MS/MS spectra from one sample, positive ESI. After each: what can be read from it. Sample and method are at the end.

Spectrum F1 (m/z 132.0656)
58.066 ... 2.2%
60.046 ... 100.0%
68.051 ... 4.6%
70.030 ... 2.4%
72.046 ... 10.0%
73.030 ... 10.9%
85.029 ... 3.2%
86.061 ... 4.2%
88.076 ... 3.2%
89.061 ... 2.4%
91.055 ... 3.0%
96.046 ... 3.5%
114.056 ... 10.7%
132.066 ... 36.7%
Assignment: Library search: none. Formula: undetermined. Small ions: 114.056 C5H8NO2+. RT 249 s.

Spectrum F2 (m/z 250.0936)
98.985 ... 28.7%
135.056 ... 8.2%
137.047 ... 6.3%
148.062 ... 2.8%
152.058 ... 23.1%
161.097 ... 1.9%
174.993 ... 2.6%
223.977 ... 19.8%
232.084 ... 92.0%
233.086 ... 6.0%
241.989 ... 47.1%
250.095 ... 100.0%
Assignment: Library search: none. Formula: undetermined. Small ions: 137.047 C5H5N4O+. RT 253 s.

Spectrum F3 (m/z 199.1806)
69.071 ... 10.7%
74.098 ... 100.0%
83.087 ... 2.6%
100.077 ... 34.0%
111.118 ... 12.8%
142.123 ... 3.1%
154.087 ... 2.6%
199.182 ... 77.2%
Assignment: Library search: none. Formula: undetermined. Small ions: 111.118 C8H15+, 100.077 C5H10NO+. RT 254 s.

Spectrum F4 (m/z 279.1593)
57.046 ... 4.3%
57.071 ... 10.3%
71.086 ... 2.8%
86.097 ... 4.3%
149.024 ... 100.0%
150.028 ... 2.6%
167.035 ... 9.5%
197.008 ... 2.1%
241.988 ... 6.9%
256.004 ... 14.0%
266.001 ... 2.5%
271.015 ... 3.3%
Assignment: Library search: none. Formula: undetermined. RT 255 s.

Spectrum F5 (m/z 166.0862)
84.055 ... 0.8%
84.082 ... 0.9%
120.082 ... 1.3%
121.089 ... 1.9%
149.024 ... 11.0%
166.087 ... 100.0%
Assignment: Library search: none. Formula: undetermined. Small ions: 120.082 C8H10N+, 84.082 C5H10N+. RT 257 s.

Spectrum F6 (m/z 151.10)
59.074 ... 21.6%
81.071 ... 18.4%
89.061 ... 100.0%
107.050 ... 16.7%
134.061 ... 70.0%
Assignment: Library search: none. Formula: undetermined. Small ions: 107.050 C7H7O+, 81.071 C6H9+. RT 257 s.

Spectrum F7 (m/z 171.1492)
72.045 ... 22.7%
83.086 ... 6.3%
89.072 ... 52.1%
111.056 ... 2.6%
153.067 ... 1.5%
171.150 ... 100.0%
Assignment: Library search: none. Formula: undetermined. Small ions: 89.072 C3H9N2O+, 83.086 C6H11+. RT 259 s.

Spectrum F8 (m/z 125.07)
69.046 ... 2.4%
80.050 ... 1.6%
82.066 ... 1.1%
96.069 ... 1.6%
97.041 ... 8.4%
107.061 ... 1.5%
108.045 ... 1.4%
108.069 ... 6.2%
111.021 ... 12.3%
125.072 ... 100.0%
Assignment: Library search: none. Formula: undetermined. Small ions: 108.045 C6H6NO+, 107.061 C6H7N2+, 97.041 C4H5N2O+, 82.066 C5H8N+, 80.050 C5H6N+. RT 260 s.

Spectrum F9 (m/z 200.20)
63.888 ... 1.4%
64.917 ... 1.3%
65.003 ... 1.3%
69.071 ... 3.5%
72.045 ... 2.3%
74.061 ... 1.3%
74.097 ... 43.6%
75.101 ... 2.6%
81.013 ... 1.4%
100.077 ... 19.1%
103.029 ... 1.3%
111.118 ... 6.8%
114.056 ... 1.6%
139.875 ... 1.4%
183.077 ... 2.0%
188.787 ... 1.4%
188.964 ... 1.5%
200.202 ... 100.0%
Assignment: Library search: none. Formula: undetermined. Small ions: 111.118 C8H15+, 100.077 C5H10NO+, 72.045 C3H6NO+. RT 261 s.

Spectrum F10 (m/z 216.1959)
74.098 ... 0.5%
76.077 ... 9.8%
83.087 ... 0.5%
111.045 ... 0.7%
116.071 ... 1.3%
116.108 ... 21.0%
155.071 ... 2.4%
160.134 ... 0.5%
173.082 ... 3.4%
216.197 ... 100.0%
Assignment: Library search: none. Formula: undetermined. Small ions: 116.108 C6H14NO+, 116.071 C5H10NO2+. RT 261 s.

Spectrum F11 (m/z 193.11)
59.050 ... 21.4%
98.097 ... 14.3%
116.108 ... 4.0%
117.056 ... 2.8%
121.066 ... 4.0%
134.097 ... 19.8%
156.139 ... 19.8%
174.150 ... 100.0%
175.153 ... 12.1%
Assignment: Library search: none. Formula: undetermined. Small ions: 134.097 C9H12N+, 98.097 C6H12N+. RT 263 s.

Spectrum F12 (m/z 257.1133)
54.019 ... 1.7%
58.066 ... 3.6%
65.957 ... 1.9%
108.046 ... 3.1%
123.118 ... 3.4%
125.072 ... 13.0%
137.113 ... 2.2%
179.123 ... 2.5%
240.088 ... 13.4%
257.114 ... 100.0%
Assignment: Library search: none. Formula: undetermined. Small ions: 125.072 C6H9N2O+. RT 268 s.

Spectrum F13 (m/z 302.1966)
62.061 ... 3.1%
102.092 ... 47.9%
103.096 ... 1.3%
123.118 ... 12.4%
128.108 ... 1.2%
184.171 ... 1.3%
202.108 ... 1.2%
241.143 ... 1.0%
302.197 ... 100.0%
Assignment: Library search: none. Formula: undetermined. Small ions: 123.118 C9H15+, 102.092 C5H12NO+. RT 268 s.

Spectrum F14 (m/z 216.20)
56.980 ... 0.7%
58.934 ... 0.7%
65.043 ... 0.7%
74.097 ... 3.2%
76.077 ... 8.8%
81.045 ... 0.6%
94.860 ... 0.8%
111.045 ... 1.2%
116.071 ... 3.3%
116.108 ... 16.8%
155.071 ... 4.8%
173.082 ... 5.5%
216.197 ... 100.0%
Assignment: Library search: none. Formula: undetermined. RT 272 s.

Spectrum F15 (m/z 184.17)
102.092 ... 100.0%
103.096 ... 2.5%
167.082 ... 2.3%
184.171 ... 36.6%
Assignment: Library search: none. Formula: undetermined. Small ions: 102.092 C5H12NO+. RT 273 s.

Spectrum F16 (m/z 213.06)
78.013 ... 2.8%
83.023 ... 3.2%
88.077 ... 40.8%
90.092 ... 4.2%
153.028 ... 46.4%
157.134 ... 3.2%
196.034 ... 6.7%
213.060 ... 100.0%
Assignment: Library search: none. Formula: undetermined. RT 278 s.

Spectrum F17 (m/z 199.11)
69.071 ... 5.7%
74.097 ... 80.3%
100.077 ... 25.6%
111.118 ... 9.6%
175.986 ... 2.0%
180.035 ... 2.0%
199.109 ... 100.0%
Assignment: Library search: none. Formula: undetermined. Small ions: 111.118 C8H15+, 100.077 C5H10NO+. RT 281 s.

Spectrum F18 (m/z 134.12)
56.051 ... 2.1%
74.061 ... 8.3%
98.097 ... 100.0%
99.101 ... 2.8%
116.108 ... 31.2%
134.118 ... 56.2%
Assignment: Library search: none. Formula: undetermined. Small ions: 116.108 C6H14NO+. RT 282 s.

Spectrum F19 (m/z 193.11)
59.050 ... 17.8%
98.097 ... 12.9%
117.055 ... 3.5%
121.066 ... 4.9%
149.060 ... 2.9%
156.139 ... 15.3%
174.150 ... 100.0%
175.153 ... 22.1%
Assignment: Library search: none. Formula: undetermined. Small ions: 98.097 C6H12N+. RT 284 s.

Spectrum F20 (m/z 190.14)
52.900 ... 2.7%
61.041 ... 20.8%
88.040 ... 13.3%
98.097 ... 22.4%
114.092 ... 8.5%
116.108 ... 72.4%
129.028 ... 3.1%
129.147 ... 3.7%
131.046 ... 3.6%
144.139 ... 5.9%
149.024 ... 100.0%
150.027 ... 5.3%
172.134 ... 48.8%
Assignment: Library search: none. Formula: undetermined. Small ions: 98.097 C6H12N+. RT 286 s.

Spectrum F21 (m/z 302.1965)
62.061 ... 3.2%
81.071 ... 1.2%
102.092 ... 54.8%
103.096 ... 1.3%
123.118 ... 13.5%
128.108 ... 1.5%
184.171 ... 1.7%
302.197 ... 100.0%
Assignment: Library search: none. Formula: undetermined. Small ions: 123.118 C9H15+, 102.092 C5H12NO+. RT 289 s.

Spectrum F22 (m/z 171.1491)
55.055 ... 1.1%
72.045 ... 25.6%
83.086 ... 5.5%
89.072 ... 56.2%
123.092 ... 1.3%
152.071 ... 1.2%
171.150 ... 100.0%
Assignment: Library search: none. Formula: undetermined. Small ions: 89.072 C3H9N2O+, 83.086 C6H11+. RT 291 s.

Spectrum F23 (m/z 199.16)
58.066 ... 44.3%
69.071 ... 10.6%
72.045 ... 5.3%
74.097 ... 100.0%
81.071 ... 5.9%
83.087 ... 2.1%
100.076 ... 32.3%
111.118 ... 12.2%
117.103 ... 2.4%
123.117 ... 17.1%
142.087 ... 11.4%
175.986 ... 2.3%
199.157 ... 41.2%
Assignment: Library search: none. Formula: undetermined. RT 292 s.

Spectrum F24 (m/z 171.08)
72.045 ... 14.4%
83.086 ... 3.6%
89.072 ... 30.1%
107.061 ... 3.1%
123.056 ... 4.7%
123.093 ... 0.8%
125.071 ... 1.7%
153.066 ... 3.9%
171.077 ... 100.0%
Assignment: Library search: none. Formula: undetermined. Small ions: 83.086 C6H11+. RT 294 s.

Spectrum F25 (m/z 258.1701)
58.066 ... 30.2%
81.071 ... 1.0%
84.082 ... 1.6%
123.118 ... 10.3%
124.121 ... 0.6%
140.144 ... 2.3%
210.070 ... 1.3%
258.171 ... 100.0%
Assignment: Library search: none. Formula: undetermined. Small ions: 140.144 C9H18N+, 123.118 C9H15+, 84.082 C5H10N+. RT 296 s.

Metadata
Sample origin: Pseudomonas_sp
Instrument: Q Exactive
Preparation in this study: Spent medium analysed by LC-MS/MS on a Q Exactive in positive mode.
Material: spent medium
Treatment: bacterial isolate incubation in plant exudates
Method: Q Exactive, positive mode, LC-MS/MS
Strain: URHB0015
Title: Avena isolates exudates uptake
